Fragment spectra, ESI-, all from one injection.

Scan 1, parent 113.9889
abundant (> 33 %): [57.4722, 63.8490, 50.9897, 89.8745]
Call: Composition C2F3O2-; not identified further. The selected precursor is its M+1 isotope peak. Retention time: 2652 s. Energy setting: 37.

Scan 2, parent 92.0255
abundant (> 33 %): [92.0255 [precursor], 65.0143 [C3HN2-]]
less abundant (8–33 %): [74.6252]
low abundance (≤ 8 %): [57.0964, 55.6561, 78.8037]
Call: Tentative composition C4H2N3-. May be an in-source fragment. (p = 0.83). Retention time: 2667 s. Energy setting: 37.

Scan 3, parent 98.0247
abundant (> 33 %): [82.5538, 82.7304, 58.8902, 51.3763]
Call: Composition C4H4NO2-; not identified further. Another ion of the same compound would help confirm this. Much of the strong signal is not assigned to this ion. Retention time: 2668 s. Energy setting: 37.

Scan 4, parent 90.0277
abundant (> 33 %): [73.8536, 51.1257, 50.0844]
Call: Tentative composition C3H5O3-. The selected precursor is its M+1 isotope peak. Retention time: 2674 s. Energy setting: 37.

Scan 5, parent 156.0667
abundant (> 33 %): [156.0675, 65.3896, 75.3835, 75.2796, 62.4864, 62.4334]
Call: Composition C7H10NO3-; not identified further. Another ion of the same compound would help confirm this. Much of the strong signal is not assigned to this ion. Retention time: 2678 s. Energy setting: 37.

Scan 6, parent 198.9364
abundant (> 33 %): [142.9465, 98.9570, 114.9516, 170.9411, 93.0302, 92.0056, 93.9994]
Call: Reads as inorganic or metal-containing ion. (p = 0.80). Retention time: 2680 s. Energy setting: 37.

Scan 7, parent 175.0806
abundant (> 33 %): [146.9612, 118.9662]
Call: Composition C7H12NO4-; not identified further. The selected precursor is its M+1 isotope peak. The spectrum may be mixed. Retention time: 2686 s. Energy setting: 37.

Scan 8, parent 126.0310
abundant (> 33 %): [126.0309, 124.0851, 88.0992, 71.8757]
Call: Tentative composition C4H4N3O2-. Much of the strong signal is not assigned to this ion. Retention time: 2694 s. Energy setting: 37.

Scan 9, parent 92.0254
abundant (> 33 %): [92.0256 [precursor], 65.0145 [C3HN2-]]
low abundance (≤ 8 %): [80.0574, 73.0308, 64.0601, 66.0448]
Call: Ion C4H2N3-, likely [M-H]- of C4H3N3; structure open. (p = 0.90). Retention time: 2719 s. Energy setting: 37.
Structure candidates for C4H3N3 [M-H]-, most likely first: 2-(aminomethylidene)propanedinitrile, N#CC(C#N)=CN 14%; 1H-pyrazole-3-carbonitrile, N#Cc1cc[nH]n1 4%; other 82%

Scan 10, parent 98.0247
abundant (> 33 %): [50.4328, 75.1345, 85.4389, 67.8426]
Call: Tentative composition C4H4NO2-. Another ion of the same compound would help confirm this. Much of the strong signal is not assigned to this ion. Retention time: 2719 s. Energy setting: 37.

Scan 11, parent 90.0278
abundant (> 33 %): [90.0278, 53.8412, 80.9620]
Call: Tentative composition C3H5O3-. The selected precursor is its M+1 isotope peak. Retention time: 2725 s. Energy setting: 37.

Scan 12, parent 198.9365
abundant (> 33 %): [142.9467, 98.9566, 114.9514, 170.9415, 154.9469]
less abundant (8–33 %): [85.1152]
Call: Reads as inorganic or metal-containing ion. (p = 0.80). Retention time: 2742 s. Energy setting: 37.

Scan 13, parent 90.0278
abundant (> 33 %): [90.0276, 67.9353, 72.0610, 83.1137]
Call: Tentative composition C3H5O3-. The selected precursor is its M+1 isotope peak. Retention time: 2750 s. Energy setting: 37.

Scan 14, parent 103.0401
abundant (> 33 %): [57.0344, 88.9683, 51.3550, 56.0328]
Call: Composition C4H7O3-; not identified further. Much of the strong signal is not assigned to this ion. Retention time: 2753 s. Energy setting: 37.

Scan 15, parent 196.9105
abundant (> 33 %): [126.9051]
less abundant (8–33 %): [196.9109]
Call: Reads as inorganic or metal-containing ion. (p = 0.65). Retention time: 2755 s. Energy setting: 37.

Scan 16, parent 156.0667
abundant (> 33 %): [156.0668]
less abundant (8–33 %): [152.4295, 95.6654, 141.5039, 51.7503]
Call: Composition C7H10NO3-; not identified further. Another ion of the same compound would help confirm this. Retention time: 2757 s. Energy setting: 37.

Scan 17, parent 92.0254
abundant (> 33 %): [92.0256 [precursor], 65.0145 [C3HN2-]]
low abundance (≤ 8 %): [72.7476, 65.9090]
Call: Tentative composition C4H2N3-. May be an in-source fragment. (p = 0.61). Retention time: 2770 s. Energy setting: 37.

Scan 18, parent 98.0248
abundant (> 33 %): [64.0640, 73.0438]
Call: Tentative composition C4H4NO2-. Another ion of the same compound would help confirm this. Much of the strong signal is not assigned to this ion. Retention time: 2771 s. Energy setting: 37.

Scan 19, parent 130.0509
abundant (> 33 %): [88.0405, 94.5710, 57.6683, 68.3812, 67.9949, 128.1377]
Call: Ion C5H8NO3-, likely [M-H]- of C5H9NO3; structure open. Much of the strong signal is not assigned to this ion. Retention time: 2772 s. Energy setting: 37.

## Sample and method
Source: Mus musculus
MS platform: Thermo Q Exactive Plus Orbitrap
Time: 60 min after glutamine
Treatment: 5 mM glutamine resupply after glutamine-free medium
Material: primary hepatocytes
Genotype: GLS2 knockout
Run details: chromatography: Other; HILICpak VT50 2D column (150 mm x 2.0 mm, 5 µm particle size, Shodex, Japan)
Dataset: GLS2KO vs WT mouse hepatocytes
